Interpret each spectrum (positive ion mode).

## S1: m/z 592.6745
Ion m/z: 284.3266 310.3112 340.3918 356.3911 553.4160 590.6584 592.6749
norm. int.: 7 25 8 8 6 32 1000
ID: Ion formula C41H86N+; adduct and structure open. This scan alone may not settle the call. RT 607 s.

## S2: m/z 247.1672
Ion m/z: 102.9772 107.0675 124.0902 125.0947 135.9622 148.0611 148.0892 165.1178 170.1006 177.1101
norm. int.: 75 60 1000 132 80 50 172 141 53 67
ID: Ion formula C12H19N6+; adduct and structure open. This scan alone may not settle the call. Some main peaks are unassigned, so the spectrum may be mixed. RT 608 s.

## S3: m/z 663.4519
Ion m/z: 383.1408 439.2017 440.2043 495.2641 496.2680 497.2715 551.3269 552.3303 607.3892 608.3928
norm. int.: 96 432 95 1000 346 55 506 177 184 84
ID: Best ion formula, uncertain: C42H64O4P+. This ion alone may not settle the call. RT 616 s.

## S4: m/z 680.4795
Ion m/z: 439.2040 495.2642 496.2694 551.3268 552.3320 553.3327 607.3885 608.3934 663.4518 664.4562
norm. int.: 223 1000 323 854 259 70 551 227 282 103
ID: Best ion formula, uncertain: C42H67NO4P+. This scan alone may not settle the call. RT 617 s.

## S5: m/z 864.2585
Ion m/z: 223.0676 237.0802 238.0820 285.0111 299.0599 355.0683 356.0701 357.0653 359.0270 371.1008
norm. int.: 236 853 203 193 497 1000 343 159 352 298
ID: Reads as siloxane background ion. RT 619 s.

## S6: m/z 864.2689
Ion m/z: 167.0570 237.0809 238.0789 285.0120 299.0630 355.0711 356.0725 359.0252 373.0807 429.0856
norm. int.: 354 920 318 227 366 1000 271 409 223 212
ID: Reads as siloxane background ion. RT 619 s.

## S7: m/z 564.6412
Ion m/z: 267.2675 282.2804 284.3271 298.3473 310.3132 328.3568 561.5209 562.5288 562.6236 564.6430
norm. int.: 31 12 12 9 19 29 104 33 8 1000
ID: Ion C39H82N+, likely [M]+ of C39H82N; structure open. RT 622 s.

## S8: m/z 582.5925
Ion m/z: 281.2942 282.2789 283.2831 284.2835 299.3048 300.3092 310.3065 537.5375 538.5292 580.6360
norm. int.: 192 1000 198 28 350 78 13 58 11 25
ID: Fragments: 537.5375 C34H69N2O2+, 282.2789 C18H36NO+. Likely N-[2-(hexadecanoylamino)ethyl]octadecanamide, CCCCCCCCCCCCCCCCCC(=O)NCCNC(=O)CCCCCCCCCCCCCCC or a close isomer (C36H72N2O2, [M+NH4]+). RT 624 s.
Chance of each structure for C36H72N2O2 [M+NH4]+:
0.71 N-[2-(hexadecanoylamino)ethyl]octadecanamide, CCCCCCCCCCCCCCCCCC(=O)NCCNC(=O)CCCCCCCCCCCCCCC
0.29 not listed

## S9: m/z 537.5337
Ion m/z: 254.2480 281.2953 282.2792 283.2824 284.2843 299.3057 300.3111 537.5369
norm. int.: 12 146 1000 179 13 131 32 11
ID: Tentatively N-[2-(hexadecanoylamino)ethyl]hexadecanamide, CCCCCCCCCCCCCCCC(=O)NCCNC(=O)CCCCCCCCCCCCCCC or a related isomer (C34H68N2O2, [M+H]+). RT 625 s.
Chance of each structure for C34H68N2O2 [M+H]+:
0.68 N-[2-(hexadecanoylamino)ethyl]hexadecanamide, CCCCCCCCCCCCCCCC(=O)NCCNC(=O)CCCCCCCCCCCCCCC
0.32 not listed

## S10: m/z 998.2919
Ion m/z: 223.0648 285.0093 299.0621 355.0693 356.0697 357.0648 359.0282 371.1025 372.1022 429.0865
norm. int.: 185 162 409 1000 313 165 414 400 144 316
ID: Reads as siloxane background ion. RT 626 s.

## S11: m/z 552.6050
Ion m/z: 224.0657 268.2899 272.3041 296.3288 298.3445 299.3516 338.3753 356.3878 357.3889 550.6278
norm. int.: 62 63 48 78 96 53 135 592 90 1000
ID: Best ion formula, uncertain: C37H78NO+. RT 629 s.

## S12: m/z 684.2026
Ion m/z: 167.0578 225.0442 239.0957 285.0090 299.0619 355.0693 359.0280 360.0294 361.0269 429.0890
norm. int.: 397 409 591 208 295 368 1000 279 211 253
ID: Reads as siloxane background ion. RT 642 s.

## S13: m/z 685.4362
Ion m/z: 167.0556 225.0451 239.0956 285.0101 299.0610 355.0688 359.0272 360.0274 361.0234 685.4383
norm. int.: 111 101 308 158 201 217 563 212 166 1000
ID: Reads as siloxane background ion. RT 647 s.

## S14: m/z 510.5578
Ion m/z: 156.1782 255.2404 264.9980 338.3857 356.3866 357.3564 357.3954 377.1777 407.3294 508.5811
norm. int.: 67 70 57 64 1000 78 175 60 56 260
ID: Best ion formula, uncertain: C34H72NO+. This scan alone may not settle the call. RT 648 s.

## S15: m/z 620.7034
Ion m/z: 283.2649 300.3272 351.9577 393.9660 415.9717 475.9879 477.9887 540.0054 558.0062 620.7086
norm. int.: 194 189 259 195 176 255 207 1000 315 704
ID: Reads as inorganic or metal-containing ion. This scan alone may not settle the call. RT 650 s.

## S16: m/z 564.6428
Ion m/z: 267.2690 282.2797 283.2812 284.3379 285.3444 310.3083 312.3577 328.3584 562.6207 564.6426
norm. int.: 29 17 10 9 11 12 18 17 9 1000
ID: Ion formula C39H82N+; adduct and structure open. This scan alone may not settle the call. RT 653 s.

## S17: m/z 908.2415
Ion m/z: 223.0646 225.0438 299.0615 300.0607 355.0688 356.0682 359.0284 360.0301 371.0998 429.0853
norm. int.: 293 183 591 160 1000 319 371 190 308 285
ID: Reads as siloxane background ion. RT 657 s.

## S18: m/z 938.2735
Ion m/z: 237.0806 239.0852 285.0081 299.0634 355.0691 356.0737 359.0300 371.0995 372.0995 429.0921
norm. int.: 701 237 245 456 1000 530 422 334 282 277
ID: Reads as siloxane background ion. RT 658 s.

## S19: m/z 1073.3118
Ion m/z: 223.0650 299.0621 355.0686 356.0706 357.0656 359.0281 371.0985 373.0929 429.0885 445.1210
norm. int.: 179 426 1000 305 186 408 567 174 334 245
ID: Reads as siloxane background ion. RT 666 s.

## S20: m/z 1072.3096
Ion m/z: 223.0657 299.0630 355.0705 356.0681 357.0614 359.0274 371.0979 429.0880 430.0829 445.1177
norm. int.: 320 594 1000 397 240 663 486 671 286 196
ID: Reads as siloxane background ion. RT 667 s.

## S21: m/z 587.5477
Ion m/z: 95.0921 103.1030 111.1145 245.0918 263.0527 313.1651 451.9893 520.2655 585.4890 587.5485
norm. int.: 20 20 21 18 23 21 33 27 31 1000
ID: Ion formula C36H72N2NaO2+; adduct and structure open. This ion alone may not settle the call. RT 681 s.

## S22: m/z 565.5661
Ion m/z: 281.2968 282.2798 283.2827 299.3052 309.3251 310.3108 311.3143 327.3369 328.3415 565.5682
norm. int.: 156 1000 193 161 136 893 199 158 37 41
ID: Likely N-[2-(hexadecanoylamino)ethyl]octadecanamide, CCCCCCCCCCCCCCCCCC(=O)NCCNC(=O)CCCCCCCCCCCCCCC or a close isomer (C36H72N2O2, [M+H]+). Likely class: Fatty Acyls. RT 686 s.
Chance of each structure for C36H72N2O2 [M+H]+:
0.73 N-[2-(hexadecanoylamino)ethyl]octadecanamide, CCCCCCCCCCCCCCCCCC(=O)NCCNC(=O)CCCCCCCCCCCCCCC
0.27 not listed

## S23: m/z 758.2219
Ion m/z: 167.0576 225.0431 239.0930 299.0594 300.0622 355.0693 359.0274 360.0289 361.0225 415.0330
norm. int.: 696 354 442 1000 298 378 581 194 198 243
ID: Reads as siloxane background ion. RT 694 s.

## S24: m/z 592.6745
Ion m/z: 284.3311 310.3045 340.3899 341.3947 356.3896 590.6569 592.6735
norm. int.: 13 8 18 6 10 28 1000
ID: Ion formula C41H86N+; adduct and structure open. This scan alone may not settle the call. RT 703 s.

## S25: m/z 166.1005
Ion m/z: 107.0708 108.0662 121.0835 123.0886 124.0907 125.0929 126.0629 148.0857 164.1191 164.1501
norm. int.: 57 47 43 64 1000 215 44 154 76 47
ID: Losses from the precursor: C2H2O to 124.0907. RT 731 s.

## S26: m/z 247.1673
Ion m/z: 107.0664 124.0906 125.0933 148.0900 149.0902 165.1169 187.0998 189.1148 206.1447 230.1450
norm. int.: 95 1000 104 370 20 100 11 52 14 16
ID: Best ion formula, uncertain: C12H19N6+. This ion alone may not settle the call. Some main peaks are unassigned, so the spectrum may be mixed. RT 733 s.

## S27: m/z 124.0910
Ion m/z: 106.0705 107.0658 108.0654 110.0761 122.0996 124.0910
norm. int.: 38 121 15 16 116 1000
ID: Losses from the precursor: NH3 to 107.0658. RT 734 s.

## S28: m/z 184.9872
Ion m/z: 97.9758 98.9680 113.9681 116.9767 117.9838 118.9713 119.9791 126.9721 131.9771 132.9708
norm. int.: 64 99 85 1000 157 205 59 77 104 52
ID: Reads as inorganic or metal-containing ion. RT 743 s.

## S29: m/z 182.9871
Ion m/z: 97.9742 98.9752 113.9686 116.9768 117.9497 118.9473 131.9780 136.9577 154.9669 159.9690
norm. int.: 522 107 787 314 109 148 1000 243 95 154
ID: Reads as inorganic or metal-containing ion. RT 754 s.

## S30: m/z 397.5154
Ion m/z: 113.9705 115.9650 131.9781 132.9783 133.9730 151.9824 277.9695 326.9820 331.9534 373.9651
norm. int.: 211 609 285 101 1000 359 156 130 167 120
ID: Reads as inorganic or metal-containing ion. RT 766 s.

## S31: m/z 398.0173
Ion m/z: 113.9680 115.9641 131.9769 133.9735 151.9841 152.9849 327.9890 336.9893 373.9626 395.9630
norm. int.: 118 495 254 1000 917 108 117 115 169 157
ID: Reads as inorganic or metal-containing ion. RT 776 s.

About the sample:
Mass spectrometer: impact
This injection: run type: blank
Dataset: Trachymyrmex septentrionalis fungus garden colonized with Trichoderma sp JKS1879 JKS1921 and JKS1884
